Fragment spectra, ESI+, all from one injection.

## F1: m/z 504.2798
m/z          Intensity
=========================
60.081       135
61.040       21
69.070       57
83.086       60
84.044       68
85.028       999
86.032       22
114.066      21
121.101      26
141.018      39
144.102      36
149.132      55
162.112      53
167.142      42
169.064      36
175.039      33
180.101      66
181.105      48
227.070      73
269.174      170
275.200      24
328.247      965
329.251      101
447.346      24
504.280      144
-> Ion formula probably C24H42NO10+. A better scan would help confirm this. Elutes at 4.2 min.
Fragment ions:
504.280: C24H42NO10+ precursor
328.247: C18H34NO4+
269.174: C15H25O4+
227.070: C14H11O3+
180.101: C10H14NO2+
167.142: C11H19O+
162.112: C7H16NO3+
149.132: C11H17+
85.028: C4H5O2+
84.044: C4H6NO+
83.086: C6H11+
69.070: C5H9+
60.081: C3H10N+

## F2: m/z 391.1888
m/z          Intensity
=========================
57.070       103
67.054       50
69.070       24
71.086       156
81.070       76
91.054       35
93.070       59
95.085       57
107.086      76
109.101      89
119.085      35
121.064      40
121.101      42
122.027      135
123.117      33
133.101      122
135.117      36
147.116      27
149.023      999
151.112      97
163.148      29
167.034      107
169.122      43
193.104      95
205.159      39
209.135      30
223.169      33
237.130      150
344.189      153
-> Tentative formulas, best first: C17H31N2O6S+ (score 0.53, explains 100%). The first would be C17H30N2O6S as [M+H]+. Under C17H31N2O6S+: assigned ions: 237.130 C14H21OS+, 193.104 C12H17S+, 169.122 C10H17O2+, 167.034 C8H7O4+, 151.112 C10H15O+, 149.023 C8H5O3+, 133.101 C10H13+, 122.027 C3H8NO2S+, 121.101 C9H13+, 121.064 C8H9O+, 109.101 C8H13+, 107.086 C8H11+, 95.085 C7H11+, 93.070 C7H9+, 81.070 C6H9+, 71.086 C5H11+, 67.054 C5H7+, 57.070 C4H9+. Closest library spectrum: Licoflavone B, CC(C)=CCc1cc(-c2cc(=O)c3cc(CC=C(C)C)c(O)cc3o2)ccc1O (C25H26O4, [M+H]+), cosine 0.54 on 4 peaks; too weak to name it. Elutes at 4.2 min.

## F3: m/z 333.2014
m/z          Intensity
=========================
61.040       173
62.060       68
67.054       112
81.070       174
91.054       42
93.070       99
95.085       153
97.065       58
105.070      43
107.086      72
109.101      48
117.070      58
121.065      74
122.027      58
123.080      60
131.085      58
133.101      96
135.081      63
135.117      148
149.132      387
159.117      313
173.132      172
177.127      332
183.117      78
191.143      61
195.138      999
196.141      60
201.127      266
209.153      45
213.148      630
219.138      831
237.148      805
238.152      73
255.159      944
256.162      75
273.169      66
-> Tentative formulas, best first: C15H29N2O6+ (score 0.73, explains 97%). The first would be C15H28N2O6 as [M+H]+. Under C15H29N2O6+: peaks explained: 273.169 C14H25O5+, 255.159 C14H23O4+, 237.148 C14H21O3+, 219.138 C14H19O2+, 213.148 C12H21O3+, 209.153 C13H21O2+, 201.127 C14H17O+, 195.138 C12H19O2+, 191.143 C13H19O+, 183.117 C14H15+, 177.127 C12H17O+, 173.132 C13H17+, 159.117 C12H15+, 149.132 C11H17+, 135.117 C10H15+, 135.081 C9H11O+, 133.101 C10H13+, 131.085 C10H11+, 123.080 C8H11O+, 121.065 C8H9O+, 117.070 C9H9+, 109.101 C8H13+, 107.086 C8H11+, 105.070 C8H9+, 97.065 C6H9O+, 95.085 C7H11+, 93.070 C7H9+, 91.054 C7H7+, 81.070 C6H9+, 67.054 C5H7+, 62.060 C2H8NO+. Elutes at 4.2 min.

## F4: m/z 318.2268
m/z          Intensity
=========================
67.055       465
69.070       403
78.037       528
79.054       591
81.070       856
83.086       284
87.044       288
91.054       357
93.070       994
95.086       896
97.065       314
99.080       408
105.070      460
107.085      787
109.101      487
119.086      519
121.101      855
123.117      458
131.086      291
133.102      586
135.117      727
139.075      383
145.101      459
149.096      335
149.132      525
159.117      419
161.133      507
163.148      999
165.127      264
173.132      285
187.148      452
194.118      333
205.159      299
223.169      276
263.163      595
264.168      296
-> Likely formula C16H28O5 ([M+NH4]+, ion C16H32NO5+). Elutes at 4.2 min.
Fragment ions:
223.169: C14H23O2+
205.159: C14H21O+
187.148: C14H19+
173.132: C13H17+
165.127: C11H17O+
163.148: C12H19+
161.133: C12H17+
159.117: C12H15+
149.132: C11H17+
149.096: C10H13O+
145.101: C11H13+
139.075: C8H11O2+
135.117: C10H15+
133.102: C10H13+
131.086: C10H11+
123.117: C9H15+
121.101: C9H13+
119.086: C9H11+
109.101: C8H13+
107.085: C8H11+
105.070: C8H9+
99.080: C6H11O+
97.065: C6H9O+
95.086: C7H11+
93.070: C7H9+
91.054: C7H7+
87.044: C4H7O2+
83.086: C6H11+
81.070: C6H9+
79.054: C6H7+
69.070: C5H9+
67.055: C5H7+

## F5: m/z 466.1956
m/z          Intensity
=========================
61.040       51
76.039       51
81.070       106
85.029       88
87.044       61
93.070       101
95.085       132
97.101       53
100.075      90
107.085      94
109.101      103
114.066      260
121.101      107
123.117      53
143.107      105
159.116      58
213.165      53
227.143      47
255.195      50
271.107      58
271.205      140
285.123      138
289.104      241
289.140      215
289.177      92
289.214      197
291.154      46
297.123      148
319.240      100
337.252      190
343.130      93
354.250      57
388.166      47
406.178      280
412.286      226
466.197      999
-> Fragments with one fitting formula: 159.116 C12H15+, 143.107 C8H15O2+, 123.117 C9H15+, 121.101 C9H13+, 114.066 C4H8N3O+, 109.101 C8H13+, 107.085 C8H11+, 100.075 C5H10NO+, 97.101 C7H13+, 95.085 C7H11+, 93.070 C7H9+, 87.044 C4H7O2+, 85.029 C4H5O2+, 81.070 C6H9+, 76.039 C2H6NO2+. Elutes at 4.2 min.

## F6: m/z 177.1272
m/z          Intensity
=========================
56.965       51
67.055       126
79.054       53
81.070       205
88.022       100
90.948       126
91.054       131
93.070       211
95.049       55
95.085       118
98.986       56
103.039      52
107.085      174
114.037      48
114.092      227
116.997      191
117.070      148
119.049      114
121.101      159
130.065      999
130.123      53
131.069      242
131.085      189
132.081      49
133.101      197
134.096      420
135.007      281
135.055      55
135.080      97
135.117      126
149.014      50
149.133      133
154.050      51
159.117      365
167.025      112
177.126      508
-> Ion formula C12H17O+; adduct and structure open. Elutes at 4.2 min.

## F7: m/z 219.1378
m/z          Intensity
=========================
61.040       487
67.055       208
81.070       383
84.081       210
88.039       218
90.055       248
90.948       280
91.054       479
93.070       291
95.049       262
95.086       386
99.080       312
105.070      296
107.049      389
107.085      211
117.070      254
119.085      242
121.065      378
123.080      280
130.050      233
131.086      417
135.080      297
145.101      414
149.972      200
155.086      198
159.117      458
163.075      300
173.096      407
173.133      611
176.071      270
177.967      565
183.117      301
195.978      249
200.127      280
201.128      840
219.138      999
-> Losses from the precursor: H2O to 201.128, CH2O2 to 173.133, C2H6O to 173.096, C2H4O2 to 159.117. Fragments with one fitting formula: 173.133 C13H17+, 159.117 C12H15+, 145.101 C11H13+, 135.080 C9H11O+, 131.086 C10H11+, 123.080 C8H11O+, 121.065 C8H9O+, 119.085 C9H11+, 117.070 C9H9+, 107.085 C8H11+, 107.049 C7H7O+, 105.070 C8H9+, 99.080 C6H11O+, 95.086 C7H11+, 95.049 C6H7O+, 93.070 C7H9+, 91.054 C7H7+, 84.081 C5H10N+, 81.070 C6H9+, 67.055 C5H7+. Possible markers: 91.054 (benzyl or tropylium), 84.081 (lysine or pipecolate immonium). Elutes at 4.2 min.

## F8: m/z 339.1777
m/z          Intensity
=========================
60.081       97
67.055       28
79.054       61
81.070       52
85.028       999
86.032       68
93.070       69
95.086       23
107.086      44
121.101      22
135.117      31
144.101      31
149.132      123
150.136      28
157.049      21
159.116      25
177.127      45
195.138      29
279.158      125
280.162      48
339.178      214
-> Ion formula probably C16H28NaO6+. Elutes at 4.2 min.
Fragment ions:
339.178: C16H28NaO6+ precursor
279.158: C16H23O4+
177.127: C12H17O+
149.132: C11H17+
107.086: C8H11+
93.070: C7H9+
85.028: C4H5O2+
81.070: C6H9+
79.054: C6H7+

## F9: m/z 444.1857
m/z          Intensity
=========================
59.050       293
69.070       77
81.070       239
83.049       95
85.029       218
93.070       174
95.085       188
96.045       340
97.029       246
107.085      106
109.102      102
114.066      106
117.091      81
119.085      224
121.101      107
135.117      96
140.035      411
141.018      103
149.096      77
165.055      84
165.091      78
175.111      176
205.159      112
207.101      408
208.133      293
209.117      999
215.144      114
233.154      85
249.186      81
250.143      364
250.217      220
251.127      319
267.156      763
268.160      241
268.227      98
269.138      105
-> Ion formula probably C20H30NO10+. Elutes at 4.2 min.
Fragment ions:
269.138: C14H21O5+
251.127: C14H19O4+
250.217: C16H28NO+
250.143: C14H20NO3+
233.154: C15H21O2+
209.117: C12H17O3+
208.133: C12H18NO2+
207.101: C12H15O3+
205.159: C14H21O+
175.111: C12H15O+
165.091: C10H13O2+
165.055: C9H9O3+
149.096: C10H13O+
141.018: C6H5O4+
140.035: C6H6NO3+
135.117: C10H15+
121.101: C9H13+
119.085: C9H11+
117.091: C6H13O2+
109.102: C8H13+
107.085: C8H11+
97.029: C5H5O2+
96.045: C5H6NO+
95.085: C7H11+
93.070: C7H9+
85.029: C4H5O2+
83.049: C5H7O+
81.070: C6H9+
69.070: C5H9+
59.050: C3H7O+

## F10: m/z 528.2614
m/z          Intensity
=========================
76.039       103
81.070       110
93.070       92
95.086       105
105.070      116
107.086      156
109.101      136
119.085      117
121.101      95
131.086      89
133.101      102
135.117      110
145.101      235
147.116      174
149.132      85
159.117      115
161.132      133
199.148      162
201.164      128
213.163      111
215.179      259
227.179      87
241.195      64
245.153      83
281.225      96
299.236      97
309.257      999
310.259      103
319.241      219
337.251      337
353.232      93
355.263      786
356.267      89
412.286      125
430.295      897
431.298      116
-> Likely formula C26H41NO8S ([M+H]+, ion C26H42NO8S+). Elutes at 4.2 min.
Structure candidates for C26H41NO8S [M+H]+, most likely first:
CC(CCC(=O)NCC(=O)O)C1CCC2C3CCC4CC(OS(=O)(=O)O)CCC4(C)C3CC(=O)C12C (in silico), p=0.12
other, p=0.88
Fragment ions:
430.295: C26H40NO4+
412.286: C23H42NO3S+
355.263: C24H35O2+
353.232: C20H33O5+
337.251: C24H33O+
319.241: C24H31+
309.257: C23H33+
299.236: C21H31O+
281.225: C21H29+
245.153: C16H21O2+
241.195: C18H25+
227.179: C17H23+
215.179: C16H23+
213.163: C16H21+
201.164: C15H21+
199.148: C15H19+
161.132: C12H17+
159.117: C12H15+
149.132: C11H17+
147.116: C11H15+
145.101: C11H13+
135.117: C10H15+
133.101: C10H13+
131.086: C10H11+
121.101: C9H13+
119.085: C9H11+
109.101: C8H13+
107.086: C8H11+
105.070: C8H9+
95.086: C7H11+
93.070: C7H9+
81.070: C6H9+
76.039: C2H6NO2+

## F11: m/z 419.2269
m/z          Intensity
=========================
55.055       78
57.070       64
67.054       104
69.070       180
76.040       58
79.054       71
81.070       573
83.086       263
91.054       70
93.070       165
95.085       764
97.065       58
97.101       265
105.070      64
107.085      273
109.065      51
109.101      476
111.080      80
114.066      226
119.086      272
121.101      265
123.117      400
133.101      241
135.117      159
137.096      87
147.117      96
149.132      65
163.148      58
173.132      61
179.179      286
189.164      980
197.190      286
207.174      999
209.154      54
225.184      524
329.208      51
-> Likely formula C20H34O9 ([M+H]+, ion C20H35O9+). Elutes at 4.2 min.
Fragment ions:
225.184: C14H25O2+
209.154: C13H21O2+
207.174: C14H23O+
197.190: C13H25O+
189.164: C14H21+
179.179: C13H23+
173.132: C13H17+
163.148: C12H19+
149.132: C11H17+
147.117: C11H15+
137.096: C9H13O+
135.117: C10H15+
133.101: C10H13+
123.117: C9H15+
121.101: C9H13+
119.086: C9H11+
111.080: C7H11O+
109.101: C8H13+
109.065: C7H9O+
107.085: C8H11+
105.070: C8H9+
97.101: C7H13+
97.065: C6H9O+
95.085: C7H11+
93.070: C7H9+
91.054: C7H7+
83.086: C6H11+
81.070: C6H9+
79.054: C6H7+
69.070: C5H9+
67.054: C5H7+
57.070: C4H9+
55.055: C4H7+

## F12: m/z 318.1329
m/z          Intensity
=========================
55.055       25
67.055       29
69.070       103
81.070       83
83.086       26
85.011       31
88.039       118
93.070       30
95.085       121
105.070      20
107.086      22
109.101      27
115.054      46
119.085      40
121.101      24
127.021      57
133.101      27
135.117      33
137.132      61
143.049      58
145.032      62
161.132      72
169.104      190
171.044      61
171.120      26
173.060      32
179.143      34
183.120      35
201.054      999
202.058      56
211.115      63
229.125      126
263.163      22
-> Ion formula probably C17H20NO5+. Elutes at 4.2 min.
Fragment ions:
201.054: C12H9O3+
171.044: C11H7O2+
161.132: C12H17+
143.049: C10H7O+
115.054: C9H7+
95.085: C7H11+
88.039: C3H6NO2+
81.070: C6H9+
69.070: C5H9+

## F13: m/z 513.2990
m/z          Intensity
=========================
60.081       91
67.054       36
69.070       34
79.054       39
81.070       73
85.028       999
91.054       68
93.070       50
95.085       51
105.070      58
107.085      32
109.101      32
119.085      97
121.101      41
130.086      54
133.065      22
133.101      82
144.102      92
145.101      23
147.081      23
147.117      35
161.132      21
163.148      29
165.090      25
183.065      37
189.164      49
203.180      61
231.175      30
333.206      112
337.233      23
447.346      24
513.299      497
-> Tentative formulas, best first: C26H45N2O6S+ (score 0.59, explains 100%). Under C26H45N2O6S+: fragment formulas: 333.206 C20H29O4+, 203.180 C15H23+, 189.164 C14H21+, 144.102 C7H14NO2+, 133.101 C10H13+, 130.086 C6H12NO2+, 121.101 C9H13+, 119.085 C9H11+, 105.070 C8H9+, 95.085 C7H11+, 93.070 C7H9+, 91.054 C7H7+, 85.028 C4H5O2+, 81.070 C6H9+, 60.081 C3H10N+. Elutes at 4.2 min.

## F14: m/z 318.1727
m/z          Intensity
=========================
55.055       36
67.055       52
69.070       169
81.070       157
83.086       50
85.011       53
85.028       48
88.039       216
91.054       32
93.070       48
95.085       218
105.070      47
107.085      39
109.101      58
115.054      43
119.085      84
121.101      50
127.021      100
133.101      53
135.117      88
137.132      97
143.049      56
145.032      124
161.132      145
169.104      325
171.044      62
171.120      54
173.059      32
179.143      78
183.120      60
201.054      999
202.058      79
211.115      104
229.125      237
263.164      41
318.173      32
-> Likely formula C15H27NO4S ([M+H]+, ion C15H28NO4S+). Likely class: Carboxylic acids and derivatives. Elutes at 4.3 min.
Structure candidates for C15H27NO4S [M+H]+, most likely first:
CCCCCCC=CCC(CC(=O)O)SCC(N)C(=O)O (in silico), p=0.05
CCCCCCCC1CC(SCC(N)C(=O)O)CC(=O)O1 (in silico), p=0.05
other, p=0.90
Fragment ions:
318.173: C15H28NO4S+ precursor
229.125: C12H21O2S+
211.115: C12H19OS+
183.120: C11H19S+
179.143: C12H19O+
171.120: C10H19S+
169.104: C10H17S+
161.132: C12H17+
145.032: C6H9O2S+
143.049: C10H7O+
137.132: C10H17+
135.117: C10H15+
133.101: C10H13+
127.021: C6H7OS+
121.101: C9H13+
119.085: C9H11+
115.054: C9H7+
109.101: C8H13+
105.070: C8H9+
95.085: C7H11+
93.070: C7H9+
88.039: C3H6NO2+
85.028: C4H5O2+
85.011: C4H5S+
83.086: C6H11+
81.070: C6H9+
69.070: C5H9+
67.055: C5H7+

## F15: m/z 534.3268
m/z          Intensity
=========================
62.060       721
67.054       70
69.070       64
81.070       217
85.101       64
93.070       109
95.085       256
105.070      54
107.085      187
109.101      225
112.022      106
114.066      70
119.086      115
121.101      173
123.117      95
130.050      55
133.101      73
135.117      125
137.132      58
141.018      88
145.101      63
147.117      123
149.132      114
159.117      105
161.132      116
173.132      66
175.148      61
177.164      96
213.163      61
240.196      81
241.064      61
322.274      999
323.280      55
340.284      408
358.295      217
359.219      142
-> Likely formula C26H47NO10 ([M+H]+, ion C26H48NO10+). Elutes at 4.3 min.
Fragment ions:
358.295: C20H40NO4+
340.284: C20H38NO3+
322.274: C20H36NO2+
240.196: C14H26NO2+
213.163: C16H21+
177.164: C13H21+
175.148: C13H19+
173.132: C13H17+
161.132: C12H17+
159.117: C12H15+
149.132: C11H17+
147.117: C11H15+
145.101: C11H13+
141.018: C6H5O4+
137.132: C10H17+
135.117: C10H15+
133.101: C10H13+
130.050: C5H8NO3+
123.117: C9H15+
121.101: C9H13+
119.086: C9H11+
109.101: C8H13+
107.085: C8H11+
105.070: C8H9+
95.085: C7H11+
93.070: C7H9+
85.101: C6H13+
81.070: C6H9+
69.070: C5H9+
67.054: C5H7+
62.060: C2H8NO+

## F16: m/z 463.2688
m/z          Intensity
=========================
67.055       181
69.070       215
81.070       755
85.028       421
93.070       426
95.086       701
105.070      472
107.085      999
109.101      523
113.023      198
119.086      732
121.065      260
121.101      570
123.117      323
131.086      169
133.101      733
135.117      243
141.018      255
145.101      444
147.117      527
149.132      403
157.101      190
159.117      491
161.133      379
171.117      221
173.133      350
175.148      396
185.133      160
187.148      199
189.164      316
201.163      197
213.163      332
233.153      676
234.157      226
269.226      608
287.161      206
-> Ion formula probably C26H39O7+. Elutes at 4.3 min.
Fragment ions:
269.226: C20H29+
233.153: C15H21O2+
213.163: C16H21+
201.163: C15H21+
189.164: C14H21+
187.148: C14H19+
185.133: C14H17+
175.148: C13H19+
173.133: C13H17+
171.117: C13H15+
161.133: C12H17+
159.117: C12H15+
157.101: C12H13+
149.132: C11H17+
147.117: C11H15+
145.101: C11H13+
141.018: C6H5O4+
135.117: C10H15+
133.101: C10H13+
131.086: C10H11+
123.117: C9H15+
121.101: C9H13+
121.065: C8H9O+
119.086: C9H11+
113.023: C5H5O3+
109.101: C8H13+
107.085: C8H11+
105.070: C8H9+
95.086: C7H11+
93.070: C7H9+
85.028: C4H5O2+
81.070: C6H9+
69.070: C5H9+
67.055: C5H7+

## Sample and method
Organism or sample type: Homo sapiens
Acquired on: Q Exactive
Run details: method: C18 RP-UHPLC, positive mode, Q Exactive; material: urine; clinical group: type 1 diabetes, overweight
Study: IIN - Seed Urine Data
Accession: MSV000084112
